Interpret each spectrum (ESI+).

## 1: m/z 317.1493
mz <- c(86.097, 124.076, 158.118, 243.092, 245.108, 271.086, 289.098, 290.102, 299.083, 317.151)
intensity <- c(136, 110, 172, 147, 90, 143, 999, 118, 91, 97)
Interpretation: Likely metal adduct ion. Retention time: 538 s.

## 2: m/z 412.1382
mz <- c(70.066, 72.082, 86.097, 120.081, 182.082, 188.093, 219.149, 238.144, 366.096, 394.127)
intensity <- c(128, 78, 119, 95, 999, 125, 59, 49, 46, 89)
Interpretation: Best ion formula, uncertain: C20H23NNaO7+. This ion alone may not settle the call. Retention time: 539 s.

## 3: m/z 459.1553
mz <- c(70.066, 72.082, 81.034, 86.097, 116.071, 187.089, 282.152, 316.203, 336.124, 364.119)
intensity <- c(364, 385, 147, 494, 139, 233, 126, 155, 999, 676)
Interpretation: Fragments with one fitting formula: 116.071 C5H10NO2+, 86.097 C5H12N+, 81.034 C5H5O+, 72.082 C4H10N+, 70.066 C4H8N+. No confident formula. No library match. Retention time: 539 s.

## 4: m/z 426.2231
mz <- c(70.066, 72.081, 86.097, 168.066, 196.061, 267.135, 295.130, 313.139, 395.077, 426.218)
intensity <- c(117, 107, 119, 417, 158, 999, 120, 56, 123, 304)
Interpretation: Likely formula C20H31N3O7 ([M+H]+, ion C20H32N3O7+). Retention time: 539 s.

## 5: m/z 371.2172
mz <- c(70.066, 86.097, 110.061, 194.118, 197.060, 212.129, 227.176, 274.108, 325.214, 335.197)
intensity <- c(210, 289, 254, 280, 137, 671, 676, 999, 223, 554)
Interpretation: Neutral losses: 2 H2O to 335.197, CH2O2 to 325.214. Fragments with one fitting formula: 110.061 C6H8NO+, 86.097 C5H12N+, 70.066 C4H8N+. No confident formula. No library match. Retention time: 539 s.

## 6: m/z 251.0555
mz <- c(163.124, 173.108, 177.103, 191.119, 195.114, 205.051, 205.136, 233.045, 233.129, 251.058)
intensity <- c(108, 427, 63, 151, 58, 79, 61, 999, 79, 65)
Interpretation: Neutral losses: H2O to 233.045. Likely formula C12H10O6 ([M+H]+, ion C12H11O6+). Retention time: 539 s.

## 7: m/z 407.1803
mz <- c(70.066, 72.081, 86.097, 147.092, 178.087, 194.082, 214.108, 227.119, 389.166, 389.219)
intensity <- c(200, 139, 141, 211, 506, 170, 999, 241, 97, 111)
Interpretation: Neutral losses: C6H12O6 to 227.119. Fragments with one fitting formula: 147.092 C9H11N2+, 86.097 C5H12N+, 72.081 C4H10N+, 70.066 C4H8N+. Candidate ion formulas, none certain: C20H27N2O7+, score 0.12. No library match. Retention time: 539 s.

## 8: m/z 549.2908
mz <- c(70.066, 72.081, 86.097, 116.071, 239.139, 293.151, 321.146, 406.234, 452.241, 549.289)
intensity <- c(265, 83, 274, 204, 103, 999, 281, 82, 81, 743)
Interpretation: Fragments with one fitting formula: 116.071 C5H10NO2+, 86.097 C5H12N+, 72.081 C4H10N+, 70.066 C4H8N+. No confident formula. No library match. Retention time: 539 s.

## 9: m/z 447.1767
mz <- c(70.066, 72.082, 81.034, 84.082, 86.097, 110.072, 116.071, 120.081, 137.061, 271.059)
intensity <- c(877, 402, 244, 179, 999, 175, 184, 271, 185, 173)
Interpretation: Fragments with one fitting formula: 137.061 C8H9O2+, 120.081 C8H10N+, 86.097 C5H12N+, 81.034 C5H5O+, 72.082 C4H10N+. No confident formula. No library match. Retention time: 539 s.

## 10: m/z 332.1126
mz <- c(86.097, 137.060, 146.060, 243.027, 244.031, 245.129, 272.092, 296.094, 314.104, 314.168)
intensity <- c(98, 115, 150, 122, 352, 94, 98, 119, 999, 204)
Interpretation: Neutral losses: H2O to 314.104. Likely formula C17H17NO6 ([M+H]+, ion C17H18NO6+). Retention time: 539 s.

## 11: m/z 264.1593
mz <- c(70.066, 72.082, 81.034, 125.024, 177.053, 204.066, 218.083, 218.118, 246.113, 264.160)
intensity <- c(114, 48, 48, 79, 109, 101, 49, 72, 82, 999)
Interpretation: Neutral losses: C2H6O to 218.118. Likely formula C15H21NO3 ([M+H]+, ion C15H22NO3+). Retention time: 539 s.

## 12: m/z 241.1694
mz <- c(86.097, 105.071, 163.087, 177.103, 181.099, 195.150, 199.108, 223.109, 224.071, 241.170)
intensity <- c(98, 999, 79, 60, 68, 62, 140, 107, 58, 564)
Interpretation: Fragments with one fitting formula: 105.071 C8H9+, 86.097 C5H12N+. Candidate ion formulas, none certain: C16H21N2+, score 0.30. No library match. Retention time: 539 s.

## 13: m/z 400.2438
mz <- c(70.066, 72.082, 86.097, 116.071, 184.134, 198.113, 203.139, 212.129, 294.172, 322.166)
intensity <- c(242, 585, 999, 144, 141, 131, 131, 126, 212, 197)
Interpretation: Best ion formula, uncertain: C19H34N3O6+. Retention time: 539 s.

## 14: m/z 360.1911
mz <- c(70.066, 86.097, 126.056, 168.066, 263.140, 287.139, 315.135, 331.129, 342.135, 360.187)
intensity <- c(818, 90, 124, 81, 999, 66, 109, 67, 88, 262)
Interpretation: Neutral losses: C2H7N to 315.135. Tentatively Pro-Pro-Phe, O=C(O)C(Cc1ccccc1)NC(=O)C1CCCN1C(=O)C1CCCN1 or a related isomer (C19H25N3O4, [M+H]+). Likely class: Polypeptides. Retention time: 540 s.
Chance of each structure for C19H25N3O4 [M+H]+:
  31% Pro-Pro-Phe, O=C(O)C(Cc1ccccc1)NC(=O)C1CCCN1C(=O)C1CCCN1
  69% none of these

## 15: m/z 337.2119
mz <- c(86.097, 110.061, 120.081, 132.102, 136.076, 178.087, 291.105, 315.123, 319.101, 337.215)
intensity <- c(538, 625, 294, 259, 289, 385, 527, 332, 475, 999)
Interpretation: Best ion formula, uncertain: C18H29N2O4+. A better scan would help confirm this. Retention time: 540 s.

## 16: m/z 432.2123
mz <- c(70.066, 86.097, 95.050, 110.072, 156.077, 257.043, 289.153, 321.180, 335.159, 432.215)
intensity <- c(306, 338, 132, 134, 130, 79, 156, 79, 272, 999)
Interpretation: Fragments with one fitting formula: 156.077 C6H10N3O2+, 110.072 C5H8N3+, 95.050 C6H7O+, 86.097 C5H12N+, 70.066 C4H8N+. No confident formula. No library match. Retention time: 540 s.

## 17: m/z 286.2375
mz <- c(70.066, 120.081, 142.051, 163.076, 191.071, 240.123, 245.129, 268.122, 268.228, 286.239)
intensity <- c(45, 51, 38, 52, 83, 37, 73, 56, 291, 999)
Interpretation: Neutral losses: H2O to 268.228. Best ion formula, uncertain: C16H32NO3+. The call may need more than this one scan. Retention time: 540 s.

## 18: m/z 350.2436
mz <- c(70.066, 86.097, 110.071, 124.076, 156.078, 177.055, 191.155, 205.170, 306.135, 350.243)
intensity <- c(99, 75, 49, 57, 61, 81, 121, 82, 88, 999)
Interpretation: Fragments with one fitting formula: 156.078 C6H10N3O2+, 124.076 C7H10NO+, 110.071 C5H8N3+, 86.097 C5H12N+, 70.066 C4H8N+. No confident formula. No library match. Retention time: 540 s.

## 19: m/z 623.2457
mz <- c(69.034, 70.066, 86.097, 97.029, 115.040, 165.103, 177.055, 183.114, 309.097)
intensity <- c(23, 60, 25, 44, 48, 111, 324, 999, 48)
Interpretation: Fragments with one fitting formula: 165.103 C9H13N2O+, 70.066 C4H8N+. Candidate ion formulas, none certain: C30H35N6O9+, score 0.08. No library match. Retention time: 540 s.

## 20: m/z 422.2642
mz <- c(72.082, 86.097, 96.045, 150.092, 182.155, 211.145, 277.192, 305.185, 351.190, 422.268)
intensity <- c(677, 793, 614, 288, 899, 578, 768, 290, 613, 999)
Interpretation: Fragments with one fitting formula: 96.045 C5H6NO+, 86.097 C5H12N+, 72.082 C4H10N+. Candidate ion formulas, none certain: C22H36N3O5+, score 0.14. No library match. Retention time: 541 s.

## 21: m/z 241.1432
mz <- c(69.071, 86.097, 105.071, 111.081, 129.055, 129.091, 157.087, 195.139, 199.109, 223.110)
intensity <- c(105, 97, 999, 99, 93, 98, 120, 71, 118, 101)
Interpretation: Likely formula C13H20O4 ([M+H]+, ion C13H21O4+). Retention time: 541 s.

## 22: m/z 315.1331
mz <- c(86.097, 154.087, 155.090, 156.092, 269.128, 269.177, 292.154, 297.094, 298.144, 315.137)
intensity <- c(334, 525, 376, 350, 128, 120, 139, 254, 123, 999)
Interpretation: Neutral losses: CH2O2 to 269.128. Fragments with one fitting formula: 154.087 C8H12NO2+, 86.097 C5H12N+. No confident formula. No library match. Retention time: 541 s.

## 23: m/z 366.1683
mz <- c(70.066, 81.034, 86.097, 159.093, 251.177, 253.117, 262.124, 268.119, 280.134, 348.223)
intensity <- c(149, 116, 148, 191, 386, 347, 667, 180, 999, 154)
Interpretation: Fragments with one fitting formula: 159.093 C10H11N2+, 86.097 C5H12N+, 81.034 C5H5O+, 70.066 C4H8N+. No confident formula. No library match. Retention time: 541 s.

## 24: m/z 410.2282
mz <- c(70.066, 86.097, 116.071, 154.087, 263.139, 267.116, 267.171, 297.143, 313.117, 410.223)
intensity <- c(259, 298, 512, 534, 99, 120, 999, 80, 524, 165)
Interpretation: Fragments with one fitting formula: 154.087 C8H12NO2+, 116.071 C5H10NO2+, 86.097 C5H12N+, 70.066 C4H8N+. No confident formula. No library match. Retention time: 541 s.

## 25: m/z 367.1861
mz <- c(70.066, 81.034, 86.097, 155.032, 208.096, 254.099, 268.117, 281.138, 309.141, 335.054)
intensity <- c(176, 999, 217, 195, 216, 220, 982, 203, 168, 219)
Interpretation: Fragments with one fitting formula: 86.097 C5H12N+, 81.034 C5H5O+, 70.066 C4H8N+. No confident formula. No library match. Retention time: 541 s.

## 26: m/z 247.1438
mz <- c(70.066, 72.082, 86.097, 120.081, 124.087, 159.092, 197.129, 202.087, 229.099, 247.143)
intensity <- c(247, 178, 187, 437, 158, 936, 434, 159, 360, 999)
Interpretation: Neutral losses: C2H7N to 202.087. Fragments with one fitting formula: 159.092 C10H11N2+, 120.081 C8H10N+, 86.097 C5H12N+, 72.082 C4H10N+, 70.066 C4H8N+. Candidate ion formulas, none certain: C14H19N2O2+, score 0.89. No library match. Retention time: 541 s.

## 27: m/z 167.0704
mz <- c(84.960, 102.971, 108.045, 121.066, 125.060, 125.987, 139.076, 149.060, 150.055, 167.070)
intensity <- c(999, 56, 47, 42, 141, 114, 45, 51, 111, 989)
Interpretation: Neutral losses: C2H2O to 125.060. Likely formula C9H10O3 ([M+H]+, ion C9H11O3+). Much of the strong signal is not assigned to this ion. Retention time: 541 s.

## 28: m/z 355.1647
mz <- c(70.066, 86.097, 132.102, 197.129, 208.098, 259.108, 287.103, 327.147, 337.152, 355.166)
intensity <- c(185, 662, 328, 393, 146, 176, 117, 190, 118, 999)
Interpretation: Neutral losses: C5H8 to 287.103. Best ion formula, uncertain: C20H23N2O4+. A better scan would help confirm this. Retention time: 542 s.

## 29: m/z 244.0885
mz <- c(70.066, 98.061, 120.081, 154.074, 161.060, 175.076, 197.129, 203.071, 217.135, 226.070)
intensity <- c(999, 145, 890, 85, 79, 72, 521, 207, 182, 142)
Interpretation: No confident formula. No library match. Retention time: 542 s.

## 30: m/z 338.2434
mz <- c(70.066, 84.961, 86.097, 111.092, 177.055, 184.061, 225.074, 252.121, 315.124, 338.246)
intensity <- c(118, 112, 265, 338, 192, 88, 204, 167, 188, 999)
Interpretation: Fragments with one fitting formula: 111.092 C6H11N2+, 86.097 C5H12N+, 70.066 C4H8N+. No confident formula. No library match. Retention time: 542 s.

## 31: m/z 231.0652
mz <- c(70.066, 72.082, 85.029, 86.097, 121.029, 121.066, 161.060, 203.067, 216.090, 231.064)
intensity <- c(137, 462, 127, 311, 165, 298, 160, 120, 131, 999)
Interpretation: Fragments with one fitting formula: 121.066 C8H9O+, 86.097 C5H12N+, 85.029 C4H5O2+, 72.082 C4H10N+, 70.066 C4H8N+. Candidate ion formulas, none certain: C9H12KN4O+, score 0.14. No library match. Retention time: 542 s.

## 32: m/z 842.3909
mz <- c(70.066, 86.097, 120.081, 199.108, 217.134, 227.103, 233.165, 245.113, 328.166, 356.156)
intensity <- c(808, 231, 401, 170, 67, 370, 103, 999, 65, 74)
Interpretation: Fragments with one fitting formula: 120.081 C8H10N+, 86.097 C5H12N+, 70.066 C4H8N+. No confident formula. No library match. Retention time: 542 s.

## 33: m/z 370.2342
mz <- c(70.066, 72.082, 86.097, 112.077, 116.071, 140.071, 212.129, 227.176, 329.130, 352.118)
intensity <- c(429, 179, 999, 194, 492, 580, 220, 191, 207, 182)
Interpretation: Best ion formula, uncertain: C18H32N3O5+. Retention time: 542 s.

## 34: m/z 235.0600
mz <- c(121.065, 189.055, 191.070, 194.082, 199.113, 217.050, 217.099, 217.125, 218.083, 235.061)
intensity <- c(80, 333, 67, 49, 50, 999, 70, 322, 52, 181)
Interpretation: Neutral losses: H2O to 217.050, CH2O2 to 189.055. Likely formula C12H10O5 ([M+H]+, ion C12H11O5+). Retention time: 542 s.

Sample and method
Source given for the study: cereal vinegar sediment (food)
Instrument: Q Exactive HF-X
Sample: material: cereal vinegar sediment; method: positive mode, HSS T3, Q Exactive HF-X; extract: 80% methanol
Title: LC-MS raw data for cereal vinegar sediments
Tags: cereal vinegar sediment, LC-MS
Accession: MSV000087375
